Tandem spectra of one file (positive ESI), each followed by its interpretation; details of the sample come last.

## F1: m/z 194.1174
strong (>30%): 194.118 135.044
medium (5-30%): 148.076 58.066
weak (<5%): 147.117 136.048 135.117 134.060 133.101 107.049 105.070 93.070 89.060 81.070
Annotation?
Tentatively (4-carboxyphenyl)methyl-trimethylazanium, C[N+](C)(C)Cc1ccc(C(=O)O)cc1 (C11H16NO2, [M]+). RT 3.2 min.
Fragment ions: 58.066: C3H8N+; 134.060: C8H8NO+; 135.044: C8H7O2+; 148.076: C9H10NO+; 194.118: precursor
Chance of each structure for C11H16NO2 [M]+: 0.55 (4-carboxyphenyl)methyl-trimethylazanium, C[N+](C)(C)Cc1ccc(C(=O)O)cc1; 0.06 (3-carboxyphenyl)methyl-trimethylazanium, C[N+](C)(C)Cc1cccc(C(=O)O)c1; 0.39 none of these

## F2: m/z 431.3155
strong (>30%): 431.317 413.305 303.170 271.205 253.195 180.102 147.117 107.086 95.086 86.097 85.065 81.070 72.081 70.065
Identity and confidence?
Precursor loses H2O to 413.305. By mass alone: 147.117 C11H15+, 107.086 C8H11+, 95.086 C7H11+, 86.097 C5H12N+, 85.065 C5H9O+, 81.070 C6H9+, 72.081 C4H10N+, 70.065 C4H8N+. Possible markers: 86.097 (leucine or isoleucine immonium), 70.065 (proline immonium). No formula scored well. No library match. RT 3.2 min.

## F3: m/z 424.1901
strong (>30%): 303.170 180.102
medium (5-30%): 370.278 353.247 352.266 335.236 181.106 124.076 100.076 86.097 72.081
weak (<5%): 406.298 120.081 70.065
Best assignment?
By mass alone: 124.076 C7H10NO+, 100.076 C5H10NO+, 86.097 C5H12N+, 72.081 C4H10N+. Tentative formulas, best first: C20H30N3O5S+ 0.28. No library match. RT 3.2 min.

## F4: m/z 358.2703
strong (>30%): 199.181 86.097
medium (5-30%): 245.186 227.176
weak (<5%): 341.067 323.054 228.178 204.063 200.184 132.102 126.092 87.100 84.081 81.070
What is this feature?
C18H36N3O4+; most likely C18H35N3O4 as [M+H]+. No structure assigned. RT 3.2 min.
Fragment ions: 86.097: C5H12N+; 199.181: C11H23N2O+; 227.176: C12H23N2O2+; 245.186: C12H25N2O3+
Chance of each structure for C18H35N3O4 [M+H]+: 0.15 Leu-leu-leu, CC(C)CC(N)C(=O)NC(CC(C)C)C(=O)NC(CC(C)C)C(=O)O; 0.04 Ile-Ile-Ile, CCC(C)C(N)C(=O)NC(C(=O)NC(C(=O)O)C(C)CC)C(C)CC; 0.81 none of these

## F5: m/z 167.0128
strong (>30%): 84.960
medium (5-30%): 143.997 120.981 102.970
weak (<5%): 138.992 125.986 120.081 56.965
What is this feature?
Likely inorganic or metal-containing ion. RT 3.2 min.

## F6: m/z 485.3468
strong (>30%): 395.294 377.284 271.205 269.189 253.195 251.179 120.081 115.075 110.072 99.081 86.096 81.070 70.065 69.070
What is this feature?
By mass alone: 120.081 C8H10N+, 115.075 C6H11O2+, 99.081 C6H11O+, 86.096 C5H12N+, 81.070 C6H9+, 70.065 C4H8N+, 69.070 C5H9+. Possible markers: 120.081 (phenylalanine immonium), 86.096 (leucine or isoleucine immonium), 70.065 (proline immonium). No formula scored well. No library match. RT 3.3 min.

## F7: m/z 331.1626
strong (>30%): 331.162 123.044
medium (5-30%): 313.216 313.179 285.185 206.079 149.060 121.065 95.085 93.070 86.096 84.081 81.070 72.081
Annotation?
By mass alone: 123.044 C7H7O2+, 95.085 C7H11+, 93.070 C7H9+, 86.096 C5H12N+, 84.081 C5H10N+, 81.070 C6H9+, 72.081 C4H10N+. Possible markers: 86.096 (leucine or isoleucine immonium), 84.081 (lysine or pipecolate immonium). No formula scored well. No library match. RT 3.3 min.

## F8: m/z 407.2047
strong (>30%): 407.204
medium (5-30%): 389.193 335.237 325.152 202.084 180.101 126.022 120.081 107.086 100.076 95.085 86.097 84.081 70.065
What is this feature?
Precursor loses H2O to 389.193. By mass alone: 120.081 C8H10N+, 107.086 C8H11+, 100.076 C5H10NO+, 95.085 C7H11+, 86.097 C5H12N+, 84.081 C5H10N+, 70.065 C4H8N+. Possible markers: 120.081 (phenylalanine immonium), 86.097 (leucine or isoleucine immonium), 84.081 (lysine or pipecolate immonium). No formula scored well. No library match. RT 3.3 min.

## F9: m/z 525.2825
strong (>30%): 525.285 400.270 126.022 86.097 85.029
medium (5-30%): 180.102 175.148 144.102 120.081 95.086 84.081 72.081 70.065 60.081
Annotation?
By mass alone: 144.102 C7H14NO2+, 120.081 C8H10N+, 95.086 C7H11+, 86.097 C5H12N+, 85.029 C4H5O2+, 84.081 C5H10N+, 72.081 C4H10N+, 70.065 C4H8N+, 60.081 C3H10N+. Possible markers: 120.081 (phenylalanine immonium), 86.097 (leucine or isoleucine immonium), 85.029 (the acylcarnitine marker). No formula scored well. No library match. RT 3.3 min.

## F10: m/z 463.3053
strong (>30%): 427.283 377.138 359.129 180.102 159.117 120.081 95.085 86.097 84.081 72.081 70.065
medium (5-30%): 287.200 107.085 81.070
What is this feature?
Precursor loses 2 H2O to 427.283. By mass alone: 159.117 C12H15+, 120.081 C8H10N+, 107.085 C8H11+, 95.085 C7H11+, 86.097 C5H12N+, 84.081 C5H10N+, 81.070 C6H9+, 72.081 C4H10N+, 70.065 C4H8N+. Possible markers: 120.081 (phenylalanine immonium), 86.097 (leucine or isoleucine immonium), 84.081 (lysine or pipecolate immonium). No formula scored well. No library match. RT 3.3 min.

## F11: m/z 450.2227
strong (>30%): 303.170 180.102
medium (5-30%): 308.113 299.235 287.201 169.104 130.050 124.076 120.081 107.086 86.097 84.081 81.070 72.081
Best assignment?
Tentative formulas, best first: C22H32N3O7+ 0.58. Top candidate: [M+H]+ of C22H31N3O7. Under C22H32N3O7+: peaks explained: 308.113 C15H18NO6+, 303.170 C17H23N2O3+, 287.201 C19H27O2+, 180.102 C10H14NO2+, 130.050 C5H8NO3+, 124.076 C7H10NO+, 120.081 C8H10N+, 107.086 C8H11+, 86.097 C5H12N+, 84.081 C5H10N+, 81.070 C6H9+, 72.081 C4H10N+. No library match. RT 3.3 min.

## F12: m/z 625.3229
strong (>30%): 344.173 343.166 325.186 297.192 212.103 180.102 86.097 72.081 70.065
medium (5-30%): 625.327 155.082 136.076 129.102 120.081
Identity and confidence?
By mass alone: 155.082 C7H11N2O2+, 136.076 C8H10NO+, 129.102 C6H13N2O+, 120.081 C8H10N+, 86.097 C5H12N+, 72.081 C4H10N+, 70.065 C4H8N+. Possible markers: 136.076 (tyrosine immonium), 120.081 (phenylalanine immonium), 86.097 (leucine or isoleucine immonium). No formula scored well. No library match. RT 3.3 min.

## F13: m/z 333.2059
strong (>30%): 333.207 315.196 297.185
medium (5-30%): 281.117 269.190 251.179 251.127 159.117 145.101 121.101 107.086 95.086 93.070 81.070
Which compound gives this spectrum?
Precursor loses H2O to 315.196, 2 H2O to 297.185, CH2O2 + H2O to 269.190. By mass alone: 159.117 C12H15+, 145.101 C11H13+, 121.101 C9H13+, 107.086 C8H11+, 95.086 C7H11+, 93.070 C7H9+, 81.070 C6H9+. No formula scored well. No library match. RT 3.3 min.

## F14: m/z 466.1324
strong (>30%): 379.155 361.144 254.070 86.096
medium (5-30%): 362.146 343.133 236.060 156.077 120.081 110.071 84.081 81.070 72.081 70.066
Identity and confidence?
By mass alone: 156.077 C6H10N3O2+, 120.081 C8H10N+, 110.071 C5H8N3+, 86.096 C5H12N+, 84.081 C5H10N+, 81.070 C6H9+, 72.081 C4H10N+, 70.066 C4H8N+. Possible markers: 110.071 (histidine immonium), 86.096 (leucine or isoleucine immonium). No formula scored well. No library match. RT 3.3 min.

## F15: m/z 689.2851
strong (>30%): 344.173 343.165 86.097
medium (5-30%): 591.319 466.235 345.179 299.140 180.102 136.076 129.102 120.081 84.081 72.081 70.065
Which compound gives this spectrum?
By mass alone: 136.076 C8H10NO+, 129.102 C6H13N2O+, 120.081 C8H10N+, 86.097 C5H12N+, 84.081 C5H10N+, 72.081 C4H10N+, 70.065 C4H8N+. Possible markers: 86.097 (leucine or isoleucine immonium), 70.065 (proline immonium). Tentative formulas, best first: C41H41N2O8+ 0.09. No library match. RT 3.3 min.

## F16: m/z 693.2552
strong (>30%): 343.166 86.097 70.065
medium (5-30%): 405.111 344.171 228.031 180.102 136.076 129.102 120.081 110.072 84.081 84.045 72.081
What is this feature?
By mass alone: 136.076 C8H10NO+, 129.102 C6H13N2O+, 120.081 C8H10N+, 86.097 C5H12N+, 84.081 C5H10N+, 84.045 C4H6NO+, 72.081 C4H10N+, 70.065 C4H8N+. Possible markers: 120.081 (phenylalanine immonium), 86.097 (leucine or isoleucine immonium), 70.065 (proline immonium). Tentative formulas, best first: C25H45N2O20+ 0.37. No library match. RT 3.3 min.

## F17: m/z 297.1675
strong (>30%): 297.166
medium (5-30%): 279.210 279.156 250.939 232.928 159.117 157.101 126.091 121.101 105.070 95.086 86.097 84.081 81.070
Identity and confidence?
By mass alone: 159.117 C12H15+, 157.101 C12H13+, 126.091 C7H12NO+, 121.101 C9H13+, 105.070 C8H9+, 95.086 C7H11+, 86.097 C5H12N+, 84.081 C5H10N+, 81.070 C6H9+. Possible markers: 86.097 (leucine or isoleucine immonium), 84.081 (lysine or pipecolate immonium). No formula scored well. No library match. RT 3.3 min.

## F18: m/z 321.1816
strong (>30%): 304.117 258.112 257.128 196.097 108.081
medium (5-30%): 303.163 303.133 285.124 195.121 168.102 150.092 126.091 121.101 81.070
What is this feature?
Ion formula probably C17H25N2O4+. This scan alone may not settle the call. RT 3.3 min.
Fragment ions: 81.070: C6H9+; 108.081: C7H10N+; 121.101: C9H13+; 126.091: C7H12NO+; 150.092: C9H12NO+; 168.102: C9H14NO2+; 196.097: C10H14NO3+; 257.128: C15H17N2O2+; 258.112: C15H16NO3+

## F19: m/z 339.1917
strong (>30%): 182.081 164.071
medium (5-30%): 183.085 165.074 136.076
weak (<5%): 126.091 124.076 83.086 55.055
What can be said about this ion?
Tentative formulas, best first: C17H27N2O5+ 0.66. Under C17H27N2O5+: assigned ions: 182.081 C9H12NO3+, 164.071 C9H10NO2+, 136.076 C8H10NO+, 126.091 C7H12NO+. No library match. RT 3.3 min.

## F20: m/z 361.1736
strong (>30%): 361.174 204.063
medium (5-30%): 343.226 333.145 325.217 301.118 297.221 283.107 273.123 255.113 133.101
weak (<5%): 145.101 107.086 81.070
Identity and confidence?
Ion formula probably C17H26N2NaO5+. This ion alone may not settle the call. RT 3.3 min.
Fragment ions: 81.070: C6H9+; 107.086: C8H11+; 133.101: C10H13+; 145.101: C11H13+; 204.063: C9H11NNaO3+; 255.113: C15H15N2O2+; 273.123: C15H17N2O3+; 361.174: precursor

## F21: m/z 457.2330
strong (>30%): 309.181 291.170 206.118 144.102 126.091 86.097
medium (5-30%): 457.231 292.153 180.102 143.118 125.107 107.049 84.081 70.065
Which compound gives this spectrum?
Ion formula probably C25H33N2O6+. RT 3.3 min.
Fragment ions: 70.065: C4H8N+; 84.081: C5H10N+; 86.097: C5H12N+; 107.049: C7H7O+; 125.107: C7H13N2+; 126.091: C7H12NO+; 143.118: C7H15N2O+; 144.102: C7H14NO2+; 180.102: C10H14NO2+; 206.118: C12H16NO2+; 291.170: C16H23N2O3+; 309.181: C16H25N2O4+; 457.231: precursor
Chance of each structure for C25H32N2O6 [M+H]+: 0.12 O=C(O)CCCN(CCCNC(=O)CCc1ccc(O)cc1)C(=O)CCc1ccc(O)cc1 (in silico); 0.88 none of these

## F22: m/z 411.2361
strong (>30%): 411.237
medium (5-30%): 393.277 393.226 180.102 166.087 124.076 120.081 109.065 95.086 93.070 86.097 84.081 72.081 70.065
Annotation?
Precursor loses H2O to 393.226. By mass alone: 166.087 C9H12NO2+, 124.076 C7H10NO+, 120.081 C8H10N+, 109.065 C7H9O+, 95.086 C7H11+, 93.070 C7H9+, 86.097 C5H12N+, 84.081 C5H10N+, 72.081 C4H10N+, 70.065 C4H8N+. Possible markers: 120.081 (phenylalanine immonium), 86.097 (leucine or isoleucine immonium), 84.081 (lysine or pipecolate immonium). No formula scored well. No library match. RT 3.3 min.

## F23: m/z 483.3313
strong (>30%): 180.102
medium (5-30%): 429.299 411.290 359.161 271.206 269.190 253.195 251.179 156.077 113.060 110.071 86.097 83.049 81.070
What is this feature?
By mass alone: 156.077 C6H10N3O2+, 113.060 C6H9O2+, 110.071 C5H8N3+, 86.097 C5H12N+, 83.049 C5H7O+, 81.070 C6H9+. Tentative formulas, best first: C28H43N4O3+ 0.10. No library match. RT 3.3 min.

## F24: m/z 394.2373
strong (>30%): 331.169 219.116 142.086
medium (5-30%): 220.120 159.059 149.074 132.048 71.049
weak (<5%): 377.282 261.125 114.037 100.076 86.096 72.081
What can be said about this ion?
Tentative formulas, best first: C25H32NO3+ 0.59. Top candidate: [M+H]+ of C25H31NO3. Under C25H32NO3+: fragments: 331.169 C23H23O2+, 219.116 C17H15+, 142.086 C7H12NO2+, 100.076 C5H10NO+, 86.096 C5H12N+, 72.081 C4H10N+, 71.049 C4H7O+. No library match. RT 3.4 min.

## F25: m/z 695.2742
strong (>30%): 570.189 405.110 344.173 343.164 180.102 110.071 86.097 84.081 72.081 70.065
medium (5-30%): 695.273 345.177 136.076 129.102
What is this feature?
By mass alone: 136.076 C8H10NO+, 129.102 C6H13N2O+, 110.071 C5H8N3+, 86.097 C5H12N+, 84.081 C5H10N+, 72.081 C4H10N+, 70.065 C4H8N+. Possible markers: 136.076 (tyrosine immonium), 110.071 (histidine immonium), 86.097 (leucine or isoleucine immonium). No formula scored well. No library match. RT 3.4 min.

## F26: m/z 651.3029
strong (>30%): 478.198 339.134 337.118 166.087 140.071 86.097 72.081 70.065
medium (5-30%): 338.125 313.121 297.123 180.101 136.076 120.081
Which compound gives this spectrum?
C34H43N4O9+; most likely C34H42N4O9 as [M+H]+. No structure assigned. RT 3.4 min.
Fragment ions: 70.065: C4H8N+; 72.081: C4H10N+; 86.097: C5H12N+; 120.081: C8H10N+; 136.076: C8H10NO+; 140.071: C7H10NO2+; 166.087: C9H12NO2+; 180.101: C10H14NO2+; 297.123: C17H17N2O3+; 313.121: C20H15N3O+•; 337.118: C19H17N2O4+; 338.125: C19H18N2O4+•; 339.134: C19H19N2O4+; 478.198: C26H28N3O6+

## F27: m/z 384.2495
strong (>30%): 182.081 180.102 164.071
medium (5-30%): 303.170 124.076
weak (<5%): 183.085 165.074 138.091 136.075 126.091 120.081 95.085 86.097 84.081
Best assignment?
Ion formula probably C19H34N3O5+. This scan alone may not settle the call. RT 3.4 min.
Fragment ions: 124.076: C7H10NO+; 136.075: C8H10NO+; 164.071: C9H10NO2+; 180.102: C10H14NO2+; 182.081: C9H12NO3+; 303.170: C17H23N2O3+

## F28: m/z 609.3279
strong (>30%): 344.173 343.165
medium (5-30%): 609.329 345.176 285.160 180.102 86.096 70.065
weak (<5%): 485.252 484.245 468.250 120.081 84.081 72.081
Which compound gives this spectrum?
Ion formula probably C33H45N4O7+. RT 3.4 min.
Fragment ions: 70.065: C4H8N+; 86.096: C5H12N+; 180.102: C10H14NO2+; 285.160: C17H21N2O2+; 343.165: C19H23N2O4+; 344.173: C19H24N2O4+•; 609.329: precursor

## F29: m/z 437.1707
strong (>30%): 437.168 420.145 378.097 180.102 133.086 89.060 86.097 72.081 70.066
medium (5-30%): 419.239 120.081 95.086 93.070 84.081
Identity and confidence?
Precursor loses NH3 to 420.145, C3H9N to 378.097. Tentative formulas, best first: C24H25N2O6+ 0.82; C16H29N4O8S+ 0.12. Under C24H25N2O6+: main product ions: 420.145 C24H22NO6+, 378.097 C21H16NO6+, 180.102 C10H14NO2+, 120.081 C8H10N+, 95.086 C7H11+, 93.070 C7H9+, 86.097 C5H12N+, 84.081 C5H10N+, 72.081 C4H10N+, 70.066 C4H8N+. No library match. RT 3.4 min.
